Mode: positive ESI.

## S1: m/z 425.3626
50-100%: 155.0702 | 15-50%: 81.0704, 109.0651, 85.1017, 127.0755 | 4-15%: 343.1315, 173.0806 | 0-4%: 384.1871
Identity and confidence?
[M+H]+ of C26H48O4, probably DINCH, CC(C)CCCCCCOC(=O)C1CCCCC1C(=O)OCCCCCCC(C)C. Class: Fatty Acyls. RT = 460 s.
Structure candidates for C26H48O4 [M+H]+, most likely first: DINCH, CC(C)CCCCCCOC(=O)C1CCCCC1C(=O)OCCCCCCC(C)C 0.82; dinonyl cyclohexane-1,2-dicarboxylate, CCCCCCCCCOC(=O)C1CCCCC1C(=O)OCCCCCCCCC 0.04; not listed 0.14
Peak formulas, by exact mass: m/z 173.0806 C8H13O4+; m/z 155.0702 C8H11O3+; m/z 127.0755 C7H11O2+; m/z 109.0651 C7H9O+; m/z 85.1017 C6H13+ (*CCCC(C)C); m/z 81.0704 C6H9+

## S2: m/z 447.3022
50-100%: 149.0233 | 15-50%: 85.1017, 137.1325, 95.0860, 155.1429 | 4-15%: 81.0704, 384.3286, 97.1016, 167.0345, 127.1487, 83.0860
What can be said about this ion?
By mass alone: 137.1325 C10H17+, 97.1016 C7H13+, 95.0860 C7H11+, 85.1017 C6H13+, 81.0704 C6H9+. Ranked ion formulas (unconfirmed): C27H44O3P+ 0.20. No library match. RT = 461 s

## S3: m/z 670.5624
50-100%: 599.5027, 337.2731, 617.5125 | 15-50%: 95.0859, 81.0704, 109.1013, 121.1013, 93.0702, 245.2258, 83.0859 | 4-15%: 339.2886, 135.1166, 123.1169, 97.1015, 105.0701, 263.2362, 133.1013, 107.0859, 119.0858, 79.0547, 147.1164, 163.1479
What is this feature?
C39H76NO7+; most likely C39H72O7 as [M+NH4]+. No structure assigned. RT = 466 s.
Peak formulas, by exact mass: m/z 617.5125 C39H69O5+ (loss of 2 H2O + NH3); m/z 599.5027 C39H67O4+ (loss of H9NO3); m/z 339.2886 C21H39O3+; m/z 337.2731 C21H37O3+; m/z 263.2362 C18H31O+; m/z 245.2258 C18H29+; m/z 163.1479 C12H19+; m/z 147.1164 C11H15+; m/z 135.1166 C10H15+; m/z 133.1013 C10H13+; m/z 123.1169 C9H15+; m/z 121.1013 C9H13+; m/z 119.0858 C9H11+; m/z 109.1013 C8H13+; m/z 107.0859 C8H11+; m/z 105.0701 C8H9+; m/z 97.1015 C7H13+; m/z 95.0859 C7H11+; m/z 93.0702 C7H9+; m/z 83.0859 C6H11+; m/z 81.0704 C6H9+; m/z 79.0547 C6H7+

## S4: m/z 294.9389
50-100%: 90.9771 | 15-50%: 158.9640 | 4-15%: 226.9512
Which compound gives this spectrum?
Likely inorganic or metal-containing ion. RT = 468 s

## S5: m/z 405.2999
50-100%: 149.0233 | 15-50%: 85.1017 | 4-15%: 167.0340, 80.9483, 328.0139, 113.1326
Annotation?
[M+H]+ of C25H40O4; a weak lead is 2-O-(6-methylheptyl) 1-O-nonyl benzene-1,2-dicarboxylate, CCCCCCCCCOC(=O)c1ccccc1C(=O)OCCCCCC(C)C or something close to it. Class: Benzene and substituted derivatives. RT = 468 s.
Peak formulas, by exact mass: m/z 167.0340 C8H7O4+; m/z 149.0233 C8H5O3+; m/z 113.1326 C8H17+; m/z 85.1017 C6H13+

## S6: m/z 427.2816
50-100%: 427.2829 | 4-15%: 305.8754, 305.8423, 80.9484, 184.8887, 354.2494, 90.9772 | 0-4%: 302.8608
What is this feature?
Composition C25H40NaO4+; not identified further. Another ion of the same compound would help confirm this. RT = 468 s

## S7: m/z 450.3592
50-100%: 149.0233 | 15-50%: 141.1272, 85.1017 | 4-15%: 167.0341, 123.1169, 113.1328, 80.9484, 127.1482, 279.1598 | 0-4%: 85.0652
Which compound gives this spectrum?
Best ion formula, uncertain: C27H48NO4+. This scan alone may not settle the call. RT = 470 s.
Peak formulas, by exact mass: m/z 279.1598 C16H23O4+ (loss of C11H25N); m/z 167.0341 C8H7O4+; m/z 149.0233 C8H5O3+; m/z 141.1272 C9H17O+; m/z 127.1482 C9H19+; m/z 123.1169 C9H15+; m/z 113.1328 C8H17+; m/z 85.1017 C6H13+

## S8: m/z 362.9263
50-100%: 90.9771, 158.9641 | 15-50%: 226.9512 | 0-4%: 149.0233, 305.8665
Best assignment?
Likely salt cluster ion: C5H5O10Na6+. RT = 470 s

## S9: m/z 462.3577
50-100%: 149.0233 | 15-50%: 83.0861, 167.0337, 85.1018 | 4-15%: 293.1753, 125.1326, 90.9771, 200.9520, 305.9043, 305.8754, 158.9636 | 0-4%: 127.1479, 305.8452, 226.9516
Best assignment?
C28H48NO4+; most likely C28H44O4 as [M+NH4]+. No structure assigned. RT = 472 s.
Peak formulas, by exact mass: m/z 293.1753 C17H25O4+ (loss of C11H23N); m/z 167.0337 C8H7O4+; m/z 149.0233 C8H5O3+; m/z 125.1326 C9H17+; m/z 85.1018 C6H13+; m/z 83.0861 C6H11+

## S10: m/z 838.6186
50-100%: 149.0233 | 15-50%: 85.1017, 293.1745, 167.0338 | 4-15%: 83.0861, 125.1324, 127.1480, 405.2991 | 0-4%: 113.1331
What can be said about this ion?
By mass alone: 127.1480 C9H19+, 125.1324 C9H17+, 85.1017 C6H13+, 83.0861 C6H11+. No formula scored well. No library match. RT = 473 s

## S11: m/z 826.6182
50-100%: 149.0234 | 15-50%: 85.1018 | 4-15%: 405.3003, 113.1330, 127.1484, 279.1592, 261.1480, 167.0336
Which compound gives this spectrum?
C50H84NO8+; most likely C25H40O4 as [2M+NH4]+. No structure assigned. Another ion of the same compound would help confirm this. RT = 477 s.
Peak formulas, by exact mass: m/z 405.3003 C25H41O4+; m/z 279.1592 C16H23O4+; m/z 261.1480 C16H21O3+; m/z 167.0336 C8H7O4+; m/z 149.0234 C8H5O3+; m/z 127.1484 C9H19+; m/z 113.1330 C8H17+; m/z 85.1018 C6H13+

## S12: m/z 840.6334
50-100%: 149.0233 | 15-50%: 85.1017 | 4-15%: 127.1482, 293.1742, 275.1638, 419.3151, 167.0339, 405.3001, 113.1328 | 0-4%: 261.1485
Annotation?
By mass alone: 127.1482 C9H19+, 85.1017 C6H13+. No formula scored well. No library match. RT = 479 s

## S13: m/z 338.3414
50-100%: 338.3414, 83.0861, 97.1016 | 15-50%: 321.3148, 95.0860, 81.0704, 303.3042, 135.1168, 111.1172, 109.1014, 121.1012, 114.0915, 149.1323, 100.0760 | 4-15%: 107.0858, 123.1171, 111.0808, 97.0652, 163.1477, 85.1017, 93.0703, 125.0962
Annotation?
C22H44NO+; most likely C22H43NO as [M+H]+. No structure assigned. Class: Fatty Acyls. RT = 480 s.
Peak formulas, by exact mass: m/z 338.3414 C22H44NO+ precursor; m/z 321.3148 C22H41O+ (loss of NH3); m/z 303.3042 C22H39+ (loss of H2O + NH3); m/z 163.1477 C12H19+ (loss of C10H25NO); m/z 149.1323 C11H17+ (loss of C11H27NO); m/z 135.1168 C10H15+; m/z 125.0962 C8H13O+; m/z 123.1171 C9H15+; m/z 121.1012 C9H13+; m/z 114.0915 C6H12NO+; m/z 111.1172 C8H15+; m/z 111.0808 C7H11O+; m/z 109.1014 C8H13+; m/z 107.0858 C8H11+; m/z 100.0760 C5H10NO+; m/z 97.1016 C7H13+; m/z 97.0652 C6H9O+; m/z 95.0860 C7H11+; m/z 93.0703 C7H9+; m/z 85.1017 C6H13+; m/z 83.0861 C6H11+; m/z 81.0704 C6H9+

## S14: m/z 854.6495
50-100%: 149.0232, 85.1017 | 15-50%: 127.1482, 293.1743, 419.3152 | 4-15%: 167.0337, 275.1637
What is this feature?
Best ion formula, uncertain: C52H88NO8+. Another ion of the same compound would help confirm this. RT = 481 s.
Peak formulas, by exact mass: m/z 419.3152 C26H43O4+; m/z 293.1743 C17H25O4+; m/z 275.1637 C17H23O3+; m/z 167.0337 C8H7O4+; m/z 149.0232 C8H5O3+; m/z 127.1482 C9H19+; m/z 85.1017 C6H13+

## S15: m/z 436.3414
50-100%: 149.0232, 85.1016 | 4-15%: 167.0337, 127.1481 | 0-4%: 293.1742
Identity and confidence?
Likely Diisononyl phthalate, CC(C)CCCCCCOC(=O)c1ccccc1C(=O)OCCCCCCC(C)C or a close isomer (C26H42O4, [M+NH4]+). Class: Benzene and substituted derivatives. RT = 486 s.
Structure candidates for C26H42O4 [M+NH4]+, most likely first: Diisononyl phthalate, CC(C)CCCCCCOC(=O)c1ccccc1C(=O)OCCCCCCC(C)C 0.75; Bis(3,5,5-trimethylhexyl) phthalate, CC(CCOC(=O)c1ccccc1C(=O)OCCC(C)CC(C)(C)C)CC(C)(C)C 0.05; not listed 0.20
Peak formulas, by exact mass: m/z 167.0337 C8H7O4+; m/z 149.0232 C8H5O3+; m/z 127.1481 C9H19+; m/z 85.1016 C6H13+

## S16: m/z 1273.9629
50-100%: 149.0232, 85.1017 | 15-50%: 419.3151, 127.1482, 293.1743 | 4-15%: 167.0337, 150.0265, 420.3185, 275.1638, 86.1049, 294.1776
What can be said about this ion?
C68H137O20+; most likely C34H68O10 as [2M+H]+. No structure assigned. Another ion of the same compound would help confirm this. RT = 487 s.
Peak formulas, by exact mass: m/z 419.3151 C26H43O4+; m/z 293.1743 C17H25O4+; m/z 275.1638 C17H23O3+; m/z 167.0337 C8H7O4+; m/z 149.0232 C8H5O3+; m/z 127.1482 C9H19+; m/z 85.1017 C6H13+

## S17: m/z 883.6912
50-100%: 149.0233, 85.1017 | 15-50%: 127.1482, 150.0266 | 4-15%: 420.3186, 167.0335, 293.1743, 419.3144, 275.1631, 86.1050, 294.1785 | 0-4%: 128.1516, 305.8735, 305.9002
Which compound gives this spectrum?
By mass alone: 127.1482 C9H19+, 85.1017 C6H13+. No formula scored well. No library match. RT = 493 s

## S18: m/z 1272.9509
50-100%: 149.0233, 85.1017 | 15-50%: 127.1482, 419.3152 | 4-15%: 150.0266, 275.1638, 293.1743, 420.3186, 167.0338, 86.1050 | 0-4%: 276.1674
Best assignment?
By mass alone: 127.1482 C9H19+, 85.1017 C6H13+. No formula scored well. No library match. RT = 495 s

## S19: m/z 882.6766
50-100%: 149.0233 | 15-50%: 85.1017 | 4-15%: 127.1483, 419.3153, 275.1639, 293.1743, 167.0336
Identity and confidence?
Best ion formula, uncertain: C54H92NO8+. Another ion of the same compound would help confirm this. RT = 500 s.
Peak formulas, by exact mass: m/z 419.3153 C26H43O4+; m/z 293.1743 C17H25O4+; m/z 275.1639 C17H23O3+; m/z 167.0336 C8H7O4+; m/z 149.0233 C8H5O3+; m/z 127.1483 C9H19+; m/z 85.1017 C6H13+

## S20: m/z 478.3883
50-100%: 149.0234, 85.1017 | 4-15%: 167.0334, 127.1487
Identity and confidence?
C29H52NO4+; most likely C29H48O4 as [M+NH4]+. No structure assigned. RT = 514 s.
Peak formulas, by exact mass: m/z 167.0334 C8H7O4+; m/z 149.0234 C8H5O3+; m/z 127.1487 C9H19+; m/z 85.1017 C6H13+

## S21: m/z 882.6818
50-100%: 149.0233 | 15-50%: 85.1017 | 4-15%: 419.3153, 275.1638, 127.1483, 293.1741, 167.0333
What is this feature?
Best ion formula, uncertain: C54H92NO8+. Another ion of the same compound would help confirm this. RT = 528 s.
Peak formulas, by exact mass: m/z 419.3153 C26H43O4+; m/z 293.1741 C17H25O4+; m/z 275.1638 C17H23O3+; m/z 167.0333 C8H7O4+; m/z 149.0233 C8H5O3+; m/z 127.1483 C9H19+; m/z 85.1017 C6H13+

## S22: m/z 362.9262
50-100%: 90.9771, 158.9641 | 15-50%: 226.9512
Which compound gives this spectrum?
Likely inorganic or metal-containing ion. RT = 531 s

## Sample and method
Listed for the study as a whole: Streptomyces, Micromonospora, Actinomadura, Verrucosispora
Mass spectrometer: Q Exactive
Time: 7 days
Medium: medium A1
Material: bacterial culture crude extract
Method: Q Exactive, C18, positive mode
Strain: PTE-078
Extract: ethyl acetate
Dataset: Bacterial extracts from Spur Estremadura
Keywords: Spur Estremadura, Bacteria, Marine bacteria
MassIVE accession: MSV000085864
